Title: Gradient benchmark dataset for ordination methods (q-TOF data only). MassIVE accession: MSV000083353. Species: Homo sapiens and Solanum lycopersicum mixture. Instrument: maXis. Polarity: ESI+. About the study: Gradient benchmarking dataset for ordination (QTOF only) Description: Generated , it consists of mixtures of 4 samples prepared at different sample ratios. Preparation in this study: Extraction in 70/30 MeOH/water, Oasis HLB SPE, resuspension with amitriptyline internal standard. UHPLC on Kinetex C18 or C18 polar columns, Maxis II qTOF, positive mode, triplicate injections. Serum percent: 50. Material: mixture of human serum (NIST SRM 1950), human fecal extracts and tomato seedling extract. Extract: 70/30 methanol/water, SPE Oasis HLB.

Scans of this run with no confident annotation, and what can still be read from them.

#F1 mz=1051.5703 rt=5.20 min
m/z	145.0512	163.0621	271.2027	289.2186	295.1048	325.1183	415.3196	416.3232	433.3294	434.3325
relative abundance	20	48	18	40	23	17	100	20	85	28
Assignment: Tentatively the lipid LPE 22:6 (C27H44NO7P, [2M+H]+). This ion alone may not settle the call. Estimated probability 0.56.

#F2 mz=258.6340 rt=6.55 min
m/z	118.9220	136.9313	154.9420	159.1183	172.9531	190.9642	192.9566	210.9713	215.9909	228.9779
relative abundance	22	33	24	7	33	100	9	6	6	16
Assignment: Reads as inorganic or metal-containing ion. Estimated probability 0.80.

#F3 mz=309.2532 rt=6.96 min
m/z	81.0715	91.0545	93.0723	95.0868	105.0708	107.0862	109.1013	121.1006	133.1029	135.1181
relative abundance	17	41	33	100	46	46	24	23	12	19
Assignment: Ion formula probably C21H34Na+. This ion alone may not settle the call. Estimated probability 0.56.
Fragment ions: 81.0715: C6H9+; 91.0545: C7H7+; 95.0868: C7H11+; 105.0708: C8H9+; 107.0862: C8H11+; 109.1013: C8H13+; 133.1029: C10H13+; 135.1181: C10H15+

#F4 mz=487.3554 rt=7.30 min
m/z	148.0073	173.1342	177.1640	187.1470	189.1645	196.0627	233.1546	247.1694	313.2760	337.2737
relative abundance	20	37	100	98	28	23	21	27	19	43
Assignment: Ion formula probably C29H47N2O4+. This ion alone may not settle the call. Estimated probability 0.56.
Fragment ions: 173.1342: C13H17+; 177.1640: C13H21+; 187.1470: C14H19+; 189.1645: C14H21+; 233.1546: C15H21O2+; 247.1694: C16H23O2+; 337.2737: C21H37O3+

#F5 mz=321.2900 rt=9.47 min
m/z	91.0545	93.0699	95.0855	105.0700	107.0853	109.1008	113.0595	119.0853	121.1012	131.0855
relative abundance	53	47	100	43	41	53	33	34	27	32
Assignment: Ion formula probably C20H37N2O+. The call may need more than this one scan. Estimated probability 0.50.
Fragment ions: 91.0545: C7H7+; 93.0699: C7H9+; 95.0855: C7H11+; 105.0700: C8H9+; 107.0853: C8H11+; 109.1008: C8H13+; 119.0853: C9H11+; 121.1012: C9H13+; 131.0855: C10H11+

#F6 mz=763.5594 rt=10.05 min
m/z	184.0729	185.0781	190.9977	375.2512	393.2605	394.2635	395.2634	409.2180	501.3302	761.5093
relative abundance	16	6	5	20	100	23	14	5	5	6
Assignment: Ion formula probably C40H80N2O9P+.

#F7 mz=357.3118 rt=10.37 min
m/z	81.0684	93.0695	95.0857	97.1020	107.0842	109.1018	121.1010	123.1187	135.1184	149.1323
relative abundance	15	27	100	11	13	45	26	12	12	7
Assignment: Ion formula probably C20H41N2O3+. The call may need more than this one scan. Estimated probability 0.61.
Fragment ions: 81.0684: C6H9+; 93.0695: C7H9+; 95.0857: C7H11+; 97.1020: C7H13+; 107.0842: C8H11+; 109.1018: C8H13+; 121.1010: C9H13+; 135.1184: C10H15+; 149.1323: C11H17+
Candidates for C20H40N2O3 [M+H]+, with the chance of each: carboxymethyl-dimethyl-[3-(tridecanoylamino)propyl]azanium, CCCCCCCCCCCCC(=O)NCCC[N+](C)(C)CC(=O)[O-]: 18%; 2,5-diaminopentanoic acid pentadecanoic acid, CCCCCCCCCCCCCCC(=O)NC(CCCN)C(=O)O: 12%; other: 70%

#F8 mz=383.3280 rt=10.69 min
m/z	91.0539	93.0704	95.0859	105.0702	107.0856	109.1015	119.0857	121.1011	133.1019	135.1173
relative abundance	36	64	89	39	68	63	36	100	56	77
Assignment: Ion formula C27H43O+; adduct and structure open. A better scan would help confirm this. Estimated probability 0.91.
Fragment ions: 91.0539: C7H7+; 93.0704: C7H9+; 95.0859: C7H11+; 105.0702: C8H9+; 107.0856: C8H11+; 109.1015: C8H13+; 119.0857: C9H11+; 121.1011: C9H13+; 133.1019: C10H13+; 135.1173: C10H15+

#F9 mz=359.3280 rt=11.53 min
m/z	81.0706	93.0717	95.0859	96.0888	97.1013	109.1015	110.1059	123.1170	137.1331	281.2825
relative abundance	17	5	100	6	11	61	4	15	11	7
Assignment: Ion formula probably C20H43N2O3+. The call may need more than this one scan. Estimated probability 0.53.
Fragment ions: 81.0706: C6H9+; 93.0717: C7H9+; 95.0859: C7H11+; 97.1013: C7H13+; 109.1015: C8H13+; 123.1170: C9H15+; 137.1331: C10H17+; 281.2825: C19H37O+ (CH6N2O2 lost)

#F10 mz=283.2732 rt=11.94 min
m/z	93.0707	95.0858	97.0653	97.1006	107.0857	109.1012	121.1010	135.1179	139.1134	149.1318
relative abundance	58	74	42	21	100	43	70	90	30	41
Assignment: Ion formula probably C17H35N2O+. The call may need more than this one scan. Estimated probability 0.51.
Fragment ions: 93.0707: C7H9+; 95.0858: C7H11+; 97.0653: C6H9O+; 97.1006: C7H13+; 107.0857: C8H11+; 109.1012: C8H13+; 121.1010: C9H13+; 135.1179: C10H15+; 139.1134: C9H15O+; 149.1318: C11H17+

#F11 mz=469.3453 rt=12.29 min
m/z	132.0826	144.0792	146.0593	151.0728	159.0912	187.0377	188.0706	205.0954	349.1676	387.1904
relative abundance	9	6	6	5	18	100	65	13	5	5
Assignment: Ion formula probably C29H45N2O3+. Estimated probability 0.64.
Fragment ions: 132.0826: C9H10N+; 144.0792: C10H10N+; 146.0593: C9H8NO+; 159.0912: C10H11N2+; 187.0377: C11H7O3+; 188.0706: C11H10NO2+; 205.0954: C11H13N2O2+

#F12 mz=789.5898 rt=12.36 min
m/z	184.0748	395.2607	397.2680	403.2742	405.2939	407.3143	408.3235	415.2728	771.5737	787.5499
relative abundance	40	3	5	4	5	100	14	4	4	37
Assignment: Ion formula probably C46H82N2O6P+.

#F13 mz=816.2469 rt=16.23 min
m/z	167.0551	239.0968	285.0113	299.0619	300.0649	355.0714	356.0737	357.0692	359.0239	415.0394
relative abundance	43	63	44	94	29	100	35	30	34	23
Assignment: Reads as siloxane background ion. Estimated probability 0.95.
